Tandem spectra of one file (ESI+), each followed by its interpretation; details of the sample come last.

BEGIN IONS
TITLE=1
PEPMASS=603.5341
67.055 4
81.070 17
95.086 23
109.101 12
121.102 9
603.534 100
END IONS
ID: Ion formula probably C39H71O4+. Confidence 0.81. Retention time: 21.3 min.
Peak assignments: 67.055 C5H7+ | 81.070 C6H9+ | 95.086 C7H11+ | 109.101 C8H13+ | 121.102 C9H13+ | 603.534 precursor

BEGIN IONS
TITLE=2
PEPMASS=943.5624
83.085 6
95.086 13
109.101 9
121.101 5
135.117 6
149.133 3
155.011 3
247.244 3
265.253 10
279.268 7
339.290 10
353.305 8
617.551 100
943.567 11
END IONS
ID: By mass alone: 135.117 C10H15+, 121.101 C9H13+, 109.101 C8H13+, 95.086 C7H11+, 83.085 C6H11+. No formula scored well. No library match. Retention time: 19.3 min.

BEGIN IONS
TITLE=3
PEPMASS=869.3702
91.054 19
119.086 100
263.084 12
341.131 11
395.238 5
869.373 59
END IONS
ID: Ion formula probably C53H59O7P2+. Confidence 0.53. Retention time: 20.3 min.
Peak assignments: 91.054 C7H7+ | 119.086 C9H11+ | 263.084 C14H16O3P+ | 341.131 C20H22O3P+ | 395.238 C29H31O+ | 869.373 precursor

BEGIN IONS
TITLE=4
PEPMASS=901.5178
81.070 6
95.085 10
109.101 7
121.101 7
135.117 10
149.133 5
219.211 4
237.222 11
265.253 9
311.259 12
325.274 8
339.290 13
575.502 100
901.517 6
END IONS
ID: By mass alone: 149.133 C11H17+, 135.117 C10H15+, 121.101 C9H13+, 109.101 C8H13+, 95.085 C7H11+, 81.070 C6H9+. No formula scored well. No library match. Retention time: 17.2 min.

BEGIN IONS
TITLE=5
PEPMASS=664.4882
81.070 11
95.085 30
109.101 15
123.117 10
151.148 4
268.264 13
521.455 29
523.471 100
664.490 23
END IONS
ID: By mass alone: 123.117 C9H15+, 109.101 C8H13+, 95.085 C7H11+, 81.070 C6H9+. No formula scored well. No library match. Retention time: 19.0 min.

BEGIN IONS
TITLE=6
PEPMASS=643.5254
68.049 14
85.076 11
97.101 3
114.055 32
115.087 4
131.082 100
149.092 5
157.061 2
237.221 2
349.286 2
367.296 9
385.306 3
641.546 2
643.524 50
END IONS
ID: Candidate ion formulas, none certain: C36H71N2O7+ 0.61. Assuming C36H71N2O7+: fragment formulas: 367.296 C21H39N2O3+, 149.092 C5H13N2O3+, 131.082 C5H11N2O2+, 115.087 C5H11N2O+, 114.055 C5H8NO2+, 85.076 C4H9N2+, 68.049 C4H6N+. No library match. Retention time: 15.3 min.

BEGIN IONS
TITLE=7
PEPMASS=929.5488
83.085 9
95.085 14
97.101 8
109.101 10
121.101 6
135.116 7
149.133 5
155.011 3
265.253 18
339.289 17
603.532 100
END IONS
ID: Likely formula C45H86O15P2 ([M+H]+, ion C45H87O15P2+). Retention time: 18.4 min.

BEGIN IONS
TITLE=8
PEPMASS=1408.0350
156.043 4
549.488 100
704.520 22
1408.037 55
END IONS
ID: Ion formula probably C76H149N2O16P2+. This ion alone may not settle the call. Much of the strong signal is not assigned to this ion. Retention time: 16.6 min.

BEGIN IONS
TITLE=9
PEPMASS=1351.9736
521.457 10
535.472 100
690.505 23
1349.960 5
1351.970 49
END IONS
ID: Ion formula probably C72H141N2O16P2+. This ion alone may not settle the call. Much of the strong signal is not assigned to this ion. Retention time: 15.8 min.

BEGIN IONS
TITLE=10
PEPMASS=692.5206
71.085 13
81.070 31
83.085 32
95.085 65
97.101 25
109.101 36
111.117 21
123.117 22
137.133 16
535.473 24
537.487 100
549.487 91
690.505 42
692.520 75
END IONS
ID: By mass alone: 137.133 C10H17+, 123.117 C9H15+, 111.117 C8H15+, 109.101 C8H13+, 97.101 C7H13+, 95.085 C7H11+, 83.085 C6H11+, 81.070 C6H9+, 71.085 C5H11+. Candidate ion formulas, none certain: C39H70N3O7+ 0.17. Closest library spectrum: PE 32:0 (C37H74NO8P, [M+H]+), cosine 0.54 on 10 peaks; too weak to name it. Retention time: 19.6 min.

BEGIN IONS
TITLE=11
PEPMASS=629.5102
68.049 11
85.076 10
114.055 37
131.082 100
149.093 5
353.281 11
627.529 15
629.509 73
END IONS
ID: Ion formula probably C35H69N2O7+. Confidence 0.54. Retention time: 15.2 min.
Peak assignments: 68.049 C4H6N+ | 85.076 C4H9N2+ | 114.055 C5H8NO2+ | 131.082 C5H11N2O2+ | 149.093 C5H13N2O3+ | 353.281 C20H37N2O3+ | 629.509 precursor

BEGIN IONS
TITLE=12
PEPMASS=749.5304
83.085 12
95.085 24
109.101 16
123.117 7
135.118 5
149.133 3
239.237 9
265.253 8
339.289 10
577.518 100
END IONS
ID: Ion formula probably C40H78O10P+. A better scan would help confirm this. Confidence 0.55. Retention time: 20.8 min.
Peak assignments: 83.085 C6H11+ | 95.085 C7H11+ | 109.101 C8H13+ | 123.117 C9H15+ | 135.118 C10H15+ | 239.237 C16H31O+ | 265.253 C18H33O+ | 339.289 C21H39O3+ | 577.518 C37H69O4+

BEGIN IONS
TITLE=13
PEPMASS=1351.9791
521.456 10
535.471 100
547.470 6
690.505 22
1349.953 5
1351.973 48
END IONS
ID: Ion formula C72H141N2O16P2+; adduct and structure open. This ion alone may not settle the call. Much of the strong signal is not assigned to this ion. Retention time: 15.4 min.

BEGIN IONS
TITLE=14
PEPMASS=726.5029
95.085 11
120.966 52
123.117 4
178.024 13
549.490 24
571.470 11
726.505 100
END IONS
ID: Ion formula probably C38H74NNaO8P+. Likely class: Glycerophospholipids. Confidence 0.66. Retention time: 16.6 min.
Peak assignments: 95.085 C7H11+ | 123.117 C9H15+ | 178.024 C3H10NNaO4P+ | 549.490 C35H65O4+ | 571.470 C35H64NaO4+ | 726.505 precursor
Chance of each structure for C38H74NO8P [M+Na]+: CCCCCCC=CCCCCCCCC(=O)OCC(COP(=O)(O)OCCNC)OC(=O)CCCCCCCCCCCCCCC 5% | CCCCCCCCC=CCCCCCCCC(=O)OCC(COP(=O)(O)OCCNC)OC(=O)CCCCCCCCCCCCC 4% | CCCCCCC=CCCCCCCCCCC(=O)OC(COC(=O)CCCCCCCCCCCCC)COP(=O)(O)OCCNC 3% | CCCCCCCC=CCCCCCCCC(=O)OCC(COP(=O)(O)OCCNC)OC(=O)CCCCCCCCCCCCCC (in silico) 3% | not listed 85%

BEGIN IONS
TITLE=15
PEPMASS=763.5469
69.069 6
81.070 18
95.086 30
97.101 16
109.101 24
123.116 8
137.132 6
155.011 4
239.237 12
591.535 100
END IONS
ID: Ion formula probably C41H80O10P+. Confidence 0.70. Retention time: 23.2 min.
Peak assignments: 69.069 C5H9+ | 81.070 C6H9+ | 95.086 C7H11+ | 97.101 C7H13+ | 109.101 C8H13+ | 123.116 C9H15+ | 137.132 C10H17+ | 155.011 C3H8O5P+ | 239.237 C16H31O+ | 591.535 C38H71O4+

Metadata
Organism: Halomonas
Acquired on: impact II
This injection: strain: Cn-5-12; medium: agar; extract: Wet
Project: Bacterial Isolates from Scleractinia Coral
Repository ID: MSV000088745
